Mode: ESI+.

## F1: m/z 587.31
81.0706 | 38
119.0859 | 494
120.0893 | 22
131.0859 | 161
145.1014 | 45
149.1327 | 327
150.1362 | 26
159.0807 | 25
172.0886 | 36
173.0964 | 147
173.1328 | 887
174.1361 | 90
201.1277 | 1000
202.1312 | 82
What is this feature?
Fragments with one fitting formula: 149.1327 C11H17+, 131.0859 C10H11+, 119.0859 C9H11+. No confident formula. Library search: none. Eluted at 46.0 min.

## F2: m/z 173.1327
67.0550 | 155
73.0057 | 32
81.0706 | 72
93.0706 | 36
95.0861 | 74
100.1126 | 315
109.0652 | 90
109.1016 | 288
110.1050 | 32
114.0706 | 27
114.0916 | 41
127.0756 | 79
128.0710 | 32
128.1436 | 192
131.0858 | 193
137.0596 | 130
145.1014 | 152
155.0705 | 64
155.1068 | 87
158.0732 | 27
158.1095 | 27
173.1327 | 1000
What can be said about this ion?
Fragments with one fitting formula: 145.1014 C11H13+, 131.0858 C10H11+, 95.0861 C7H11+, 93.0706 C7H9+, 81.0706 C6H9+, 67.0550 C5H7+. No confident formula. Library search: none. Eluted at 45.5 min.

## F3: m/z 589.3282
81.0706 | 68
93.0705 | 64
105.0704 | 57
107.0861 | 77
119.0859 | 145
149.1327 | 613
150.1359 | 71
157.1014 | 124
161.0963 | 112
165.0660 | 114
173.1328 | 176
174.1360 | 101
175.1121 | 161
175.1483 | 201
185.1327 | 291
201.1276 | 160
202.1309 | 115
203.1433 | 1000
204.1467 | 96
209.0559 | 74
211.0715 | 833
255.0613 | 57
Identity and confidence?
Fragments with one fitting formula: 157.1014 C12H13+, 149.1327 C11H17+, 119.0859 C9H11+, 107.0861 C8H11+, 105.0704 C8H9+, 93.0705 C7H9+, 81.0706 C6H9+. No confident formula. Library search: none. Eluted at 46.0 min.

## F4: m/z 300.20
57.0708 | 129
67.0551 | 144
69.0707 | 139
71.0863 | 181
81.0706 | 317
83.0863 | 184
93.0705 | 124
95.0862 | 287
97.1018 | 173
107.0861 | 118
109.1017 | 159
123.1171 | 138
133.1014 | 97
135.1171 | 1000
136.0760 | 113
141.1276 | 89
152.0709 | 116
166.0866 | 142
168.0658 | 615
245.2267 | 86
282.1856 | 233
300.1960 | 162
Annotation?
Fragments with one fitting formula: 123.1171 C9H15+, 109.1017 C8H13+, 107.0861 C8H11+, 97.1018 C7H13+, 95.0862 C7H11+, 93.0705 C7H9+, 83.0863 C6H11+, 81.0706 C6H9+, 71.0863 C5H11+, 69.0707 C5H9+, 67.0551 C5H7+, 57.0708 C4H9+. No confident formula. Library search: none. Eluted at 45.2 min.

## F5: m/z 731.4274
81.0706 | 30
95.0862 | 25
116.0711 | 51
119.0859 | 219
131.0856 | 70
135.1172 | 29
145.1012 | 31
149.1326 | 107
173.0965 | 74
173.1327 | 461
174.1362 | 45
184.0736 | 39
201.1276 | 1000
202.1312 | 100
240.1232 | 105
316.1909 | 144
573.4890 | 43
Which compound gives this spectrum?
Fragments with one fitting formula: 149.1326 C11H17+, 131.0856 C10H11+, 119.0859 C9H11+, 116.0711 C5H10NO2+. No confident formula. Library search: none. Eluted at 45.7 min.

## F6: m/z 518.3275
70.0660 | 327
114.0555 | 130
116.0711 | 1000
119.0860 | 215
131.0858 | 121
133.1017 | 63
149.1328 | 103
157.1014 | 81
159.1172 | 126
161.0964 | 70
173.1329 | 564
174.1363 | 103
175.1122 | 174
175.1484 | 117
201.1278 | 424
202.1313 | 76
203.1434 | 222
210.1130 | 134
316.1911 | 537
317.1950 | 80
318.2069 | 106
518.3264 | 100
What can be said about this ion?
Fragments with one fitting formula: 159.1172 C12H15+, 157.1014 C12H13+, 149.1328 C11H17+, 133.1017 C10H13+, 131.0858 C10H11+, 119.0860 C9H11+, 116.0711 C5H10NO2+, 114.0555 C5H8NO2+, 70.0660 C4H8N+. Possible markers: 70.0660 (proline immonium). No confident formula. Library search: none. Eluted at 45.9 min.

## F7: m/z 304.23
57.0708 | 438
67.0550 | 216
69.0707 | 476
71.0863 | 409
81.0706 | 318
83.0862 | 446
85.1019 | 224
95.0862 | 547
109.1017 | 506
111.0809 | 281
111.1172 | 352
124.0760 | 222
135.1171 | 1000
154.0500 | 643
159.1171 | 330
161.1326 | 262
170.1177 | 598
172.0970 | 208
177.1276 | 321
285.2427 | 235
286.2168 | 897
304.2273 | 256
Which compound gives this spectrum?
Fragments with one fitting formula: 111.1172 C8H15+, 95.0862 C7H11+, 85.1019 C6H13+, 83.0862 C6H11+, 81.0706 C6H9+, 71.0863 C5H11+, 69.0707 C5H9+, 67.0550 C5H7+, 57.0708 C4H9+. No confident formula. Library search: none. Eluted at 45.2 min.

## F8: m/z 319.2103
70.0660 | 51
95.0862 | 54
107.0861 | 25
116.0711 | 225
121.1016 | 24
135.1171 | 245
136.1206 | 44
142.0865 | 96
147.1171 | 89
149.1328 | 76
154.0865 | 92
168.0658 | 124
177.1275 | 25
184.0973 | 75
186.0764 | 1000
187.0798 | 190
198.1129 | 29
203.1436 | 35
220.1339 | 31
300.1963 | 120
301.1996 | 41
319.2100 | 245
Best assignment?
Fragments with one fitting formula: 149.1328 C11H17+, 147.1171 C11H15+, 116.0711 C5H10NO2+, 95.0862 C7H11+, 70.0660 C4H8N+. No confident formula. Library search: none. Eluted at 45.4 min.

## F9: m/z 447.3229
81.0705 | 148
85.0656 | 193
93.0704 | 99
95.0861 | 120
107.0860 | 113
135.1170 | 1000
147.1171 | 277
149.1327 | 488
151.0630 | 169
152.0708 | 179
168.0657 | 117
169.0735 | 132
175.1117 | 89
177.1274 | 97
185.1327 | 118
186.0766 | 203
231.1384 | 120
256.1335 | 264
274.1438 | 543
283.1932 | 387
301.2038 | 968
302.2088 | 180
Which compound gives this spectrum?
Fragments with one fitting formula: 149.1327 C11H17+, 147.1171 C11H15+, 107.0860 C8H11+, 95.0861 C7H11+, 93.0704 C7H9+, 85.0656 C5H9O+, 81.0705 C6H9+. No confident formula. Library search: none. Eluted at 45.2 min.

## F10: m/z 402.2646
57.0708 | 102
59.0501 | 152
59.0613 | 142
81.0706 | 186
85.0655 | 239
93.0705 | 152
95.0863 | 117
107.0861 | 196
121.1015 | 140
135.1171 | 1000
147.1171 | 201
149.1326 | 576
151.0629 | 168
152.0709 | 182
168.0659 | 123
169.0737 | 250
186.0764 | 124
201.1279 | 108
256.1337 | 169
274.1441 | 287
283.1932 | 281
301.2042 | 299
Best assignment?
Fragments with one fitting formula: 149.1326 C11H17+, 147.1171 C11H15+, 121.1015 C9H13+, 107.0861 C8H11+, 95.0863 C7H11+, 93.0705 C7H9+, 85.0655 C5H9O+, 81.0706 C6H9+, 59.0613 C2H7N2+, 59.0501 C3H7O+, 57.0708 C4H9+. No confident formula. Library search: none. Eluted at 45.8 min.

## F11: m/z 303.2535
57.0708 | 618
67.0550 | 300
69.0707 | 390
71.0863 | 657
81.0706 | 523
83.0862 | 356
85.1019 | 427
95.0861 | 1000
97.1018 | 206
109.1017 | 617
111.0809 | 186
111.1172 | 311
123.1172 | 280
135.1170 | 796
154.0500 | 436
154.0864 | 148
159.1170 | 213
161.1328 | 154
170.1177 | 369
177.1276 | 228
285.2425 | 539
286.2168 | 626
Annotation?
Fragments with one fitting formula: 111.1172 C8H15+, 97.1018 C7H13+, 95.0861 C7H11+, 85.1019 C6H13+, 83.0862 C6H11+, 81.0706 C6H9+, 71.0863 C5H11+, 69.0707 C5H9+, 67.0550 C5H7+, 57.0708 C4H9+. No confident formula. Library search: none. Eluted at 45.2 min.

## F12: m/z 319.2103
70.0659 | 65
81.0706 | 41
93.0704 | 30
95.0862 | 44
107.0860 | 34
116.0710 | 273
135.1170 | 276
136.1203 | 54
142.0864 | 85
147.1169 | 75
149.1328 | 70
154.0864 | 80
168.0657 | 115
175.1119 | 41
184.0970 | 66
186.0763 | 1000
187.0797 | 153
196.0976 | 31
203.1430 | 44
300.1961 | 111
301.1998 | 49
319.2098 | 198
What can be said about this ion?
Fragments with one fitting formula: 149.1328 C11H17+, 147.1169 C11H15+, 116.0710 C5H10NO2+, 70.0659 C4H8N+. No confident formula. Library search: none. Eluted at 45.9 min.

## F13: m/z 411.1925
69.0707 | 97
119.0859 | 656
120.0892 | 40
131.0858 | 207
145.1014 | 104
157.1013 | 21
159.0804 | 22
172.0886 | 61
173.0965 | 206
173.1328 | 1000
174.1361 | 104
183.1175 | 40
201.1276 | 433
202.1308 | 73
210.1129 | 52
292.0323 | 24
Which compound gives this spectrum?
Fragments with one fitting formula: 145.1014 C11H13+, 131.0858 C10H11+, 119.0859 C9H11+, 69.0707 C5H9+. No confident formula. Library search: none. Eluted at 45.8 min.

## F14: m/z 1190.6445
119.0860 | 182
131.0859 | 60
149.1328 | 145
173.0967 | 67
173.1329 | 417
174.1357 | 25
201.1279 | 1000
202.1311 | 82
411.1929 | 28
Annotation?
Fragments with one fitting formula: 149.1328 C11H17+, 131.0859 C10H11+, 119.0860 C9H11+. No confident formula. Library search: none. Eluted at 45.6 min.

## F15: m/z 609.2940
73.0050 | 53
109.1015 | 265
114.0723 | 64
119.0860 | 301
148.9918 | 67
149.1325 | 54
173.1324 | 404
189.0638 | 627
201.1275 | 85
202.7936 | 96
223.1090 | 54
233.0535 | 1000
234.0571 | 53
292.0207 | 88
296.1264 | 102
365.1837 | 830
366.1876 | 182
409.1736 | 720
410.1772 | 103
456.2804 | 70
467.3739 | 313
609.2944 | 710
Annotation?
Fragments with one fitting formula: 149.1325 C11H17+, 119.0860 C9H11+, 109.1015 C8H13+. No confident formula. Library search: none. Eluted at 45.5 min.

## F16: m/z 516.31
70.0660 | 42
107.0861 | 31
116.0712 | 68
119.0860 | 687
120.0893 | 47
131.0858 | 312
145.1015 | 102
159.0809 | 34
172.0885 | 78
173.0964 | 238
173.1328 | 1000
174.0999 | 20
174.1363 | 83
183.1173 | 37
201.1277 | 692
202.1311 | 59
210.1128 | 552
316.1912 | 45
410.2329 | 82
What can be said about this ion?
Fragments with one fitting formula: 145.1015 C11H13+, 131.0858 C10H11+, 119.0860 C9H11+, 116.0712 C5H10NO2+. No confident formula. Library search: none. Eluted at 45.9 min.

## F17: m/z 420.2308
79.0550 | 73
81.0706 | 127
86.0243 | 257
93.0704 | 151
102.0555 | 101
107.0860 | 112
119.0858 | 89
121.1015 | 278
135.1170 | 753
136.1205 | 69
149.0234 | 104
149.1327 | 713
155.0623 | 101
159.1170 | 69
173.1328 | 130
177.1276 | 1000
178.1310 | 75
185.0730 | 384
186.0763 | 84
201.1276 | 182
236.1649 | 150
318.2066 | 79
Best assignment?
Fragments with one fitting formula: 159.1170 C12H15+, 149.1327 C11H17+, 121.1015 C9H13+, 119.0858 C9H11+, 107.0860 C8H11+, 102.0555 C4H8NO2+, 93.0704 C7H9+, 86.0243 C3H4NO2+, 81.0706 C6H9+, 79.0550 C6H7+. No confident formula. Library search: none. Eluted at 46.1 min.

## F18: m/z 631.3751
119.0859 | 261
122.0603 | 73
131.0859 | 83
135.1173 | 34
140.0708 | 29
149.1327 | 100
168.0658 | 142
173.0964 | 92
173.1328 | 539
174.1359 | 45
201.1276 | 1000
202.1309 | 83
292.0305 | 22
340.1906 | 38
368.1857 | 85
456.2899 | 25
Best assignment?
Fragments with one fitting formula: 149.1327 C11H17+, 131.0859 C10H11+, 119.0859 C9H11+. No confident formula. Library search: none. Eluted at 45.9 min.

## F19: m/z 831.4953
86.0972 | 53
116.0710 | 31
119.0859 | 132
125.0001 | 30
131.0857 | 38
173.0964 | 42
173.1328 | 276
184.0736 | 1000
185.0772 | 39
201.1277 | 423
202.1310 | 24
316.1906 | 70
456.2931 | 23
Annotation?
Fragments with one fitting formula: 119.0859 C9H11+, 86.0972 C5H12N+. No confident formula. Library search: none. Eluted at 45.2 min.

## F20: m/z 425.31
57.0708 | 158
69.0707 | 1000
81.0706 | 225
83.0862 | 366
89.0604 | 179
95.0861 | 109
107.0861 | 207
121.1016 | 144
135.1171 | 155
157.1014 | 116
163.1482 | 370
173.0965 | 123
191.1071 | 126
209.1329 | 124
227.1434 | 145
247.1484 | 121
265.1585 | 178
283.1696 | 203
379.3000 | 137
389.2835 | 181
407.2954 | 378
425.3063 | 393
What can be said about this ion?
Fragments with one fitting formula: 163.1482 C12H19+, 157.1014 C12H13+, 121.1016 C9H13+, 107.0861 C8H11+, 95.0861 C7H11+, 89.0604 C4H9O2+, 83.0862 C6H11+, 81.0706 C6H9+, 69.0707 C5H9+, 57.0708 C4H9+. Possible markers: 89.0604 (polyethylene glycol unit). No confident formula. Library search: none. Eluted at 45.9 min.

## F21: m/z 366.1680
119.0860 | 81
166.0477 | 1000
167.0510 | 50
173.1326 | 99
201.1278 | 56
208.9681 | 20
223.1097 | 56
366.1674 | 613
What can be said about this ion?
Fragments with one fitting formula: 119.0860 C9H11+. No confident formula. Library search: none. Eluted at 45.8 min.

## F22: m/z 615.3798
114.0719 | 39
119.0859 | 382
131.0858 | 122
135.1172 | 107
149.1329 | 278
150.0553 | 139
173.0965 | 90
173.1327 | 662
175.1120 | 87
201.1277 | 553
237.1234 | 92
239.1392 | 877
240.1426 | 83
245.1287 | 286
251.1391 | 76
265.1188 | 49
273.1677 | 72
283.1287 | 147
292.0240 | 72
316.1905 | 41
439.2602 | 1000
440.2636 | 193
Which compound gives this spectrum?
Fragments with one fitting formula: 149.1329 C11H17+, 131.0858 C10H11+, 119.0859 C9H11+. No confident formula. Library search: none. Eluted at 45.9 min.

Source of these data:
Sample origin: Aspergillus aculeatus
Instrument: Q Exactive
Dataset: FAC-MS A terreus
Repository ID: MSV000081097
